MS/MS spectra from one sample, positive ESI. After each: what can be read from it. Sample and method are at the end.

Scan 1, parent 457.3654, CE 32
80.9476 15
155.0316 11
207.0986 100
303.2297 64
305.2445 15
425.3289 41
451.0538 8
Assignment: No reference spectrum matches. No confident formula. The spectrum may be mixed. Eluted at 17.3 min.

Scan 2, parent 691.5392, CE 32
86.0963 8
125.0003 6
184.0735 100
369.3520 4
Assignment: Likely formula C37H75N2O7P ([M+H]+, ion C37H76N2O7P+). (p = 0.79). Eluted at 17.3 min.
Annotated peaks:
- 86.0963 C5H12N+
- 125.0003 C2H6O4P+
- 184.0735 C5H15NO4P+
- 369.3520 C27H45+

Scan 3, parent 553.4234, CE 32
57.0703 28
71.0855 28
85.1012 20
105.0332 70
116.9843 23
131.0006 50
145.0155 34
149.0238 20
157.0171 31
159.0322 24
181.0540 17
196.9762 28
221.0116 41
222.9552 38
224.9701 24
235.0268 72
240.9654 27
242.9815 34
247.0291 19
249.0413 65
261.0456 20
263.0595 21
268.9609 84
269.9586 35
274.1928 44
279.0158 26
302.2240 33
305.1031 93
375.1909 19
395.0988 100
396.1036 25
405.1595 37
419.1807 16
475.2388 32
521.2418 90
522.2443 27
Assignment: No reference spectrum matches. No confident formula. Low-mass fragments fit 85.1012 C6H13+, 71.0855 C5H11+, 57.0703 C4H9+. The spectrum may be mixed. Eluted at 17.3 min.

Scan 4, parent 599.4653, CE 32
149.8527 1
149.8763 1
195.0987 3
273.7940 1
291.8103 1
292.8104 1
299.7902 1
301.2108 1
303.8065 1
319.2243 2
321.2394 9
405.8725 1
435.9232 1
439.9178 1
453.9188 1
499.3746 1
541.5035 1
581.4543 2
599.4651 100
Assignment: Likely formula C36H64O5 ([M+Na]+, ion C36H64NaO5+). A better scan would help confirm this. (p = 0.81). Eluted at 17.3 min.
Annotated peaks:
- 195.0987 C9H16NaO3+
- 319.2243 C18H32NaO3+
- 321.2394 C18H34NaO3+
- 499.3746 C30H52NaO4+
- 581.4543 C36H62NaO4+
- 599.4651 precursor

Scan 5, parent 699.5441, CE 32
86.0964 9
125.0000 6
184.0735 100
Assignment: Likely formula C39H75N2O6P ([M+H]+, ion C39H76N2O6P+). (p = 0.87). Eluted at 17.3 min.
Annotated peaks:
- 86.0964 C5H12N+
- 125.0000 C2H6O4P+
- 184.0735 C5H15NO4P+

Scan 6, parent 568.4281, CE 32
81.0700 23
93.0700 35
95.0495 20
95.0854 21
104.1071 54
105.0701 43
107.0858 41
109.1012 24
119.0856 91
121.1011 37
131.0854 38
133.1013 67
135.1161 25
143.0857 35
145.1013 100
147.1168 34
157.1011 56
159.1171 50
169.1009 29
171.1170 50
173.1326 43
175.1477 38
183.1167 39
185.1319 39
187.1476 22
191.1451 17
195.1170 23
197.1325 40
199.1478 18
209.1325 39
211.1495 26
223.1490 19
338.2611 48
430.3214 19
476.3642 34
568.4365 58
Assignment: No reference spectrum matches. Formula candidates: C36H59NO2P+ 0.25. Low-mass fragments fit 173.1326 C13H17+, 171.1170 C13H15+, 169.1009 C13H13+, 159.1171 C12H15+, 157.1011 C12H13+, 147.1168 C11H15+, 145.1013 C11H13+, 143.0857 C11H11+, 133.1013 C10H13+, 131.0854 C10H11+, 121.1011 C9H13+, 119.0856 C9H11+, 109.1012 C8H13+, 107.0858 C8H11+, 105.0701 C8H9+, 104.1071 C5H14NO+, 95.0854 C7H11+, 95.0495 C6H7O+, 93.0700 C7H9+, 81.0700 C6H9+. Possible markers: 104.1071 (choline). Eluted at 17.3 min.

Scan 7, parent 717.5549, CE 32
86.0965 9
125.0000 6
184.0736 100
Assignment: Likely formula C39H77N2O7P ([M+H]+, ion C39H78N2O7P+). (p = 0.89). Eluted at 17.4 min.
Annotated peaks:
- 86.0965 C5H12N+
- 125.0000 C2H6O4P+
- 184.0736 C5H15NO4P+

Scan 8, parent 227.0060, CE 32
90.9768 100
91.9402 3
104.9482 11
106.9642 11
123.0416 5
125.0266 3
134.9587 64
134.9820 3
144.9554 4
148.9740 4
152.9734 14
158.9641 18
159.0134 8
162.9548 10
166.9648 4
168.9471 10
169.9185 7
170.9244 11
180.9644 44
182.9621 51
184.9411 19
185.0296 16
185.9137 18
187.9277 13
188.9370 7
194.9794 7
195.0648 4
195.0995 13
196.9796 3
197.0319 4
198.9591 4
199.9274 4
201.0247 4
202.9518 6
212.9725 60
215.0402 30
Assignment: Likely inorganic or metal-containing ion. (p = 0.80) The spectrum may be mixed. Eluted at 17.4 min.

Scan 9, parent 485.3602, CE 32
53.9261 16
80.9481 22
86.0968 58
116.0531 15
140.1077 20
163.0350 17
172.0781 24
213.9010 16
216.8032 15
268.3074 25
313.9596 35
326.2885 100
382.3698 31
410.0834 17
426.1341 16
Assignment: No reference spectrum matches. No confident formula. Low-mass fragments fit 140.1077 C8H14NO+, 86.0968 C5H12N+. Possible markers: 86.0968 (leucine or isoleucine immonium). Eluted at 17.4 min.

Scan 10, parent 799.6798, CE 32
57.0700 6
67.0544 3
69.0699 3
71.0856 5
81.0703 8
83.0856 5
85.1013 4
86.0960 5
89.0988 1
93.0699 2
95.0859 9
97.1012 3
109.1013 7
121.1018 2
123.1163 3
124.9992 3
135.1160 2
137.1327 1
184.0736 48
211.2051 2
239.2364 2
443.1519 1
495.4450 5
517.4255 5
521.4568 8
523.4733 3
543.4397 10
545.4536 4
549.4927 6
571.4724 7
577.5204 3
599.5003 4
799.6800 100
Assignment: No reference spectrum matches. No confident formula. Low-mass fragments fit 109.1013 C8H13+, 97.1012 C7H13+, 95.0859 C7H11+, 86.0960 C5H12N+, 85.1013 C6H13+, 83.0856 C6H11+, 81.0703 C6H9+, 71.0856 C5H11+, 69.0699 C5H9+, 67.0544 C5H7+, 57.0700 C4H9+. Eluted at 17.4 min.

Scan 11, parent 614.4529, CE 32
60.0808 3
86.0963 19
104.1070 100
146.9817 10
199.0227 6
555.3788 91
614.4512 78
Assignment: A weak lead: LPC O-24:1, C32H66NO6P, [M+Na]+. (p = 0.61). Eluted at 17.4 min.
Annotated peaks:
- 86.0963 C5H12N+
- 104.1070 C5H14NO+
- 146.9817 C2H5NaO4P+
- 555.3788 C29H57NaO6P+
- 614.4512 precursor

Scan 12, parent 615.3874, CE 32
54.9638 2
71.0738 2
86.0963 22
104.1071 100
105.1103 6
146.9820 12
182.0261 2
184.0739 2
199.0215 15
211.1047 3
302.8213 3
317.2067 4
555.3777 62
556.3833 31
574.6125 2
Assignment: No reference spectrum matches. No confident formula. Low-mass fragments fit 104.1071 C5H14NO+, 86.0963 C5H12N+. Possible markers: 104.1071 (choline). Eluted at 17.4 min.

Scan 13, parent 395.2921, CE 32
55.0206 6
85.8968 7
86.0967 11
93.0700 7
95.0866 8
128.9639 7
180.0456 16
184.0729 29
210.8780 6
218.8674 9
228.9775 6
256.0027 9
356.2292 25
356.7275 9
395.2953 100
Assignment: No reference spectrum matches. No confident formula. Low-mass fragments fit 93.0700 C7H9+, 86.0967 C5H12N+. Eluted at 17.4 min.

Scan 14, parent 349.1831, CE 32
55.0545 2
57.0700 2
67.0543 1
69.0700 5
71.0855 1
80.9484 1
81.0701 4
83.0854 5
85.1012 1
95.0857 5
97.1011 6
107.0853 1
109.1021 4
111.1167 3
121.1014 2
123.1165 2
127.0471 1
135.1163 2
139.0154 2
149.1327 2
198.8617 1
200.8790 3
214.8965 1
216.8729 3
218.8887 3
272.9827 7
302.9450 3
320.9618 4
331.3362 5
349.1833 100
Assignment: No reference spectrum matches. No confident formula. Low-mass fragments fit 149.1327 C11H17+, 123.1165 C9H15+, 121.1014 C9H13+, 111.1167 C8H15+, 107.0853 C8H11+, 97.1011 C7H13+, 95.0857 C7H11+, 85.1012 C6H13+, 83.0854 C6H11+, 81.0701 C6H9+, 71.0855 C5H11+, 69.0700 C5H9+, 67.0543 C5H7+, 57.0700 C4H9+, 55.0545 C4H7+. The spectrum may be mixed. Eluted at 17.5 min.

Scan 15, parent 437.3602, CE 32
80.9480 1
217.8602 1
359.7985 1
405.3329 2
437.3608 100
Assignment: Tentative composition C25H50NaO4+. (p = 0.51). Eluted at 17.5 min.
Annotated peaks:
- 405.3329 C24H46NaO3+
- 437.3608 precursor

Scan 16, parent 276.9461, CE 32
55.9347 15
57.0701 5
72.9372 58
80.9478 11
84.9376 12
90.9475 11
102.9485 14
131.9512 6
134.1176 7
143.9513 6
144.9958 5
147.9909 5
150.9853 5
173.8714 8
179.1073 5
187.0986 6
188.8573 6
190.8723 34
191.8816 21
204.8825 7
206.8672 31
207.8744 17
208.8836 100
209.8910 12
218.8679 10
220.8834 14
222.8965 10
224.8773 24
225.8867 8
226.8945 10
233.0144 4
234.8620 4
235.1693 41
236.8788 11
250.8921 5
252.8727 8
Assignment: Likely inorganic or metal-containing ion. (p = 0.80). Eluted at 17.5 min.

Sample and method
Species: Homo sapiens
Mass spectrometer: Thermo Q Exactive HF-X Orbitrap
Material: NIST SRM 1950 blood plasma
Run type: standard
Sample: chromatography: Reversed phase; Acquity UPLC HSS T3 C18 (100 x 2.1mm, 1.8um)
Title: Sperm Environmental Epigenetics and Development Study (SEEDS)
